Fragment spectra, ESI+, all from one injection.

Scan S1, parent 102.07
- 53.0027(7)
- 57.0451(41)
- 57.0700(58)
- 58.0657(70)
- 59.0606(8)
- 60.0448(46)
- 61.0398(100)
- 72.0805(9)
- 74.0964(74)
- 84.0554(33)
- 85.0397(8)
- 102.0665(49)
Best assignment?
Unknown. RT = 16.3 min

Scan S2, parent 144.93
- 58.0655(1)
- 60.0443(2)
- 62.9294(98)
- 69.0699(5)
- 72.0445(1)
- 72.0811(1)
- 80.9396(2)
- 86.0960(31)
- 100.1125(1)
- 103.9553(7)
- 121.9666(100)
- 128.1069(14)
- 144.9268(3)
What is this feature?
Reads as inorganic or metal-containing ion. A better scan would help confirm this. Confidence 0.78. RT = 16.6 min

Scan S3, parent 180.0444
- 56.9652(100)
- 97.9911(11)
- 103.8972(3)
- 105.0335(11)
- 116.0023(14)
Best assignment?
Probably not a sample metabolite as such: calcium adduct ion, CaC6H10N3O+. Confidence 0.90. RT = 16.3 min

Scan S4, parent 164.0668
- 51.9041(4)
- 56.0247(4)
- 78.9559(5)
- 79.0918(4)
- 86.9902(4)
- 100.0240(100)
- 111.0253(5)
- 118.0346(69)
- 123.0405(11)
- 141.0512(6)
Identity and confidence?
Probably not a sample metabolite as such: magnesium adduct ion, MgC6H10N3O+. Confidence 0.56. RT = 16.6 min

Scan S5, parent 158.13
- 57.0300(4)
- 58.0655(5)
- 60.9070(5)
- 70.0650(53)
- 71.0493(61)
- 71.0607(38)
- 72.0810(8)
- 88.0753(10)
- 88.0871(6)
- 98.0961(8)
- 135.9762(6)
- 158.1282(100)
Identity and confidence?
Fragments with one fitting formula: 98.0961 C6H12N+, 88.0871 C3H10N3+, 88.0753 C4H10NO+, 72.0810 C4H10N+, 71.0607 C3H7N2+, 71.0493 C4H7O+, 70.0650 C4H8N+, 58.0655 C3H8N+. Often a marker: 70.0650 (proline immonium); isomers are possible. RT = 16.3 min

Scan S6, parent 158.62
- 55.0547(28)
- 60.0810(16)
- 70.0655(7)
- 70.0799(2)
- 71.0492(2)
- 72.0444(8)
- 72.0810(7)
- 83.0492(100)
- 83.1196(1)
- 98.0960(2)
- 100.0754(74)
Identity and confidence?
Not annotated. RT = 16.6 min

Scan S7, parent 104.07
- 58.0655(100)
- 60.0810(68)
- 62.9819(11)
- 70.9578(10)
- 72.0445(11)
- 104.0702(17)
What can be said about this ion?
Fragments with one fitting formula: 72.0445 C3H6NO+, 60.0810 C3H10N+, 58.0655 C3H8N+. RT = 16.3 min

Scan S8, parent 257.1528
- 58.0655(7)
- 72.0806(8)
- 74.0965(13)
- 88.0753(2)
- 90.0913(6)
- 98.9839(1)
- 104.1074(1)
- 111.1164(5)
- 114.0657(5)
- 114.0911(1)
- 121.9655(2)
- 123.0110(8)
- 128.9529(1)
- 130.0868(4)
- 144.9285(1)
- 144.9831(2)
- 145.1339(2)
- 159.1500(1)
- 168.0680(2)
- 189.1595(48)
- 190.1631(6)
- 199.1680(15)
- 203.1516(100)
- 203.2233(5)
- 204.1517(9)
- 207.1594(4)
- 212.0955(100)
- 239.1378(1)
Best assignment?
Fragments with one fitting formula: 90.0913 C4H12NO+, 74.0965 C4H12N+, 72.0806 C4H10N+, 58.0655 C3H8N+. RT = 16.5 min

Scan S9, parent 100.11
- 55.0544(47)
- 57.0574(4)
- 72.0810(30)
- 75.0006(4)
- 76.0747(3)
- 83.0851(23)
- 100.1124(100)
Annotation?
Fragments with one fitting formula: 83.0851 C6H11+. RT = 16.4 min

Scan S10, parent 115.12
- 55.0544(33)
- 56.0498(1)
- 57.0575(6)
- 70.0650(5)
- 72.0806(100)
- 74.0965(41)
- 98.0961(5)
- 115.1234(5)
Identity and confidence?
No annotation. RT = 16.5 min

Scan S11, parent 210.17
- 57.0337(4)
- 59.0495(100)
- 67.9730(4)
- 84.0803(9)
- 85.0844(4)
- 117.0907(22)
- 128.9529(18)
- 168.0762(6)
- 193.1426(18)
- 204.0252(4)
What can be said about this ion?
No annotation. RT = 16.4 min

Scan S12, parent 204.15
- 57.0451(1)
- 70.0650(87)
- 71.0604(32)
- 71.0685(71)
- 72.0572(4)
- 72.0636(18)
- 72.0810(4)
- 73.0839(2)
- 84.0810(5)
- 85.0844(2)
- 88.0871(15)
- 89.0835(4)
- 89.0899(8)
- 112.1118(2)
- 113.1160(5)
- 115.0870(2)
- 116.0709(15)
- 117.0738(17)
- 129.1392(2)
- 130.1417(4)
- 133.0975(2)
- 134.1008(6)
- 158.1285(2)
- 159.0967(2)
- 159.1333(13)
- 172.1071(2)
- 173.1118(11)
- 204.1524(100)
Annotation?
Fragments with one fitting formula: 84.0810 C5H10N+, 71.0604 C3H7N2+, 70.0650 C4H8N+. Often a marker: 70.0650 (proline immonium); isomers are possible. RT = 16.4 min

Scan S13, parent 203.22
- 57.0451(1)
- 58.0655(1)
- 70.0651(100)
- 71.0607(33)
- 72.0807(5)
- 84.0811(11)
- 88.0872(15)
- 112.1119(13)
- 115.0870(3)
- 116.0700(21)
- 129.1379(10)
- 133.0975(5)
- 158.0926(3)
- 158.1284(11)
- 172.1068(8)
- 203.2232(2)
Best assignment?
Unknown. RT = 16.6 min

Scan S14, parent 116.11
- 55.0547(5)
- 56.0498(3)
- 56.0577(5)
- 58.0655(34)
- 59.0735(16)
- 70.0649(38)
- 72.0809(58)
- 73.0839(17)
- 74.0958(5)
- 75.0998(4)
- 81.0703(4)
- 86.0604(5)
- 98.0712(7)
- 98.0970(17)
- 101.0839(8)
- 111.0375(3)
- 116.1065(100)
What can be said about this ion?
Not annotated. RT = 16.4 min

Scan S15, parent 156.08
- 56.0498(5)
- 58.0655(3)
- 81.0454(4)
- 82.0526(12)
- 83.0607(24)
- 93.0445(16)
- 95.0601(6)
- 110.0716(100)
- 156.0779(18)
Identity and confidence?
Unknown. RT = 16.5 min

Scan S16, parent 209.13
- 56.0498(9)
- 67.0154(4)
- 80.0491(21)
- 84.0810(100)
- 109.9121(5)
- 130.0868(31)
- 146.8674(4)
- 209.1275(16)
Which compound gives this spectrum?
Fragments with one fitting formula: 84.0810 C5H10N+, 80.0491 C5H6N+, 56.0498 C3H6N+. Often a marker: 84.0810 (lysine or pipecolate immonium); isomers are possible. RT = 16.6 min

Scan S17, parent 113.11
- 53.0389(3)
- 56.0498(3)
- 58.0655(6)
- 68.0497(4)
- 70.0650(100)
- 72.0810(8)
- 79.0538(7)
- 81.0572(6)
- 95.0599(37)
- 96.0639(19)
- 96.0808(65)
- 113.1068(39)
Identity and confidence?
Unknown. RT = 16.4 min

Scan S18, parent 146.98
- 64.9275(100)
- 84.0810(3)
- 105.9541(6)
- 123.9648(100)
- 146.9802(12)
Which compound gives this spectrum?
Reads as inorganic or metal-containing ion. Confidence 0.80. RT = 16.4 min

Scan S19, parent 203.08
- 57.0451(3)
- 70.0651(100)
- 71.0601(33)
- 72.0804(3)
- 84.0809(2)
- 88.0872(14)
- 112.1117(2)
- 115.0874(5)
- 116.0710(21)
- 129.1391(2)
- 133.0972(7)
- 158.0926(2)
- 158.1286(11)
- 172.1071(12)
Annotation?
Fragments with one fitting formula: 88.0872 C3H10N3+, 71.0601 C3H7N2+, 70.0651 C4H8N+. Often a marker: 70.0651 (proline immonium); isomers are possible. RT = 16.3 min

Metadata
Source: Homo sapiens
Acquired on: Q Exactive
Sample metadata: clinical group: resistant hypertension patients; extract: chloroform/methanol/water (1:3:1); method: pHILIC, Q Exactive, positive mode MS/MS; smoking: NonSmoker; material: urine
Dataset: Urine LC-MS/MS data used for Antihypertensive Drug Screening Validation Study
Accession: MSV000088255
